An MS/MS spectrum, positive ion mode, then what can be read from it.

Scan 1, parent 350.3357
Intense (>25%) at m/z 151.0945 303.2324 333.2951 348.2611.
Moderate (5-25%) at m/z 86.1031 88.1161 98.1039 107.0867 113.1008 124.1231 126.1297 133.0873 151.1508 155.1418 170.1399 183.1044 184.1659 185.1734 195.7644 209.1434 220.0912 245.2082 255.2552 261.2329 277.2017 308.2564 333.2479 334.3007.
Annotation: Low-mass fragments fit 107.0867 C8H11+. Elutes at 414 s.

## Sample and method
Sample origin: Homo sapiens
MS platform: maXis
This injection: material: skin swab; method: reverse phase C18, positive ESI, maXis II; treatment: decomposition of donor body outdoors; extract: 80% methanol; clinical group: deceased
Title: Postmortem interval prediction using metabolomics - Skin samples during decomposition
